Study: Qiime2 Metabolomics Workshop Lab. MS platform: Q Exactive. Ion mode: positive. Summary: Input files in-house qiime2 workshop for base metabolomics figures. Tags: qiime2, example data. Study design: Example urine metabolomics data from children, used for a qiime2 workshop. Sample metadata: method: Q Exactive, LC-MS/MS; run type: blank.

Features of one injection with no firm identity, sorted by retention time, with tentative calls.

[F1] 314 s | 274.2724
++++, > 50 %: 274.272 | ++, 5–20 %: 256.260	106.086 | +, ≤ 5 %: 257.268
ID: Tentative composition C16H36NO2+.

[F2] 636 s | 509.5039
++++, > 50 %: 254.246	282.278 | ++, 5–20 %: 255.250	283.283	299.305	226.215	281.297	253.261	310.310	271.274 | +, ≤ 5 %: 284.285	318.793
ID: [M+H]+ of C32H64N2O2; a weak lead is N-[2-(tetradecanoylamino)ethyl]hexadecanamide, CCCCCCCCCCCCCCCC(=O)NCCNC(=O)CCCCCCCCCCCCC or something close to it.
Annotated peaks: 310.310: C20H40NO+ (loss of C12H25NO); 299.305: C18H39N2O+; 282.278: C18H36NO+; 281.297: C18H37N2+; 271.274: C16H35N2O+; 254.246: C16H32NO+; 253.261: C16H33N2+; 226.215: C14H28NO+
Candidates for C32H64N2O2 [M+H]+, with the chance of each: N-[2-(tetradecanoylamino)ethyl]hexadecanamide, CCCCCCCCCCCCCCCC(=O)NCCNC(=O)CCCCCCCCCCCCC, p=0.50; something else, p=0.50

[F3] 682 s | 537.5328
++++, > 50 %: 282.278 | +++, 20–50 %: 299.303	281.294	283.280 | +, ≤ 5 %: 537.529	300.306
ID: [M+H]+ of C34H68N2O2; a weak lead is N-[2-(hexadecanoylamino)ethyl]hexadecanamide, CCCCCCCCCCCCCCCC(=O)NCCNC(=O)CCCCCCCCCCCCCCC or something close to it.
Annotated peaks: 537.529: C34H69N2O2+ precursor; 299.303: C18H39N2O+; 282.278: C18H36NO+; 281.294: C18H37N2+
Candidates for C34H68N2O2 [M+H]+, with the chance of each: N-[2-(hexadecanoylamino)ethyl]hexadecanamide, CCCCCCCCCCCCCCCC(=O)NCCNC(=O)CCCCCCCCCCCCCCC, p=0.68; something else, p=0.32

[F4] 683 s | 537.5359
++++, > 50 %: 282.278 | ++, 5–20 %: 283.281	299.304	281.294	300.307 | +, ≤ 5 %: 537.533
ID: [M+H]+ of C34H68N2O2; a weak lead is N-[2-(hexadecanoylamino)ethyl]hexadecanamide, CCCCCCCCCCCCCCCC(=O)NCCNC(=O)CCCCCCCCCCCCCCC or something close to it.
Annotated peaks: 537.533: C34H69N2O2+ precursor; 299.304: C18H39N2O+; 282.278: C18H36NO+; 281.294: C18H37N2+
Candidates for C34H68N2O2 [M+H]+, with the chance of each: N-[2-(hexadecanoylamino)ethyl]hexadecanamide, CCCCCCCCCCCCCCCC(=O)NCCNC(=O)CCCCCCCCCCCCCCC, p=0.68; something else, p=0.32

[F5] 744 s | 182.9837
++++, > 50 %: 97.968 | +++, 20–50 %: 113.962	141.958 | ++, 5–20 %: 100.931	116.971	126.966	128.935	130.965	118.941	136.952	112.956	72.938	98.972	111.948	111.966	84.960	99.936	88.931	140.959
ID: Reads as inorganic or metal-containing ion.
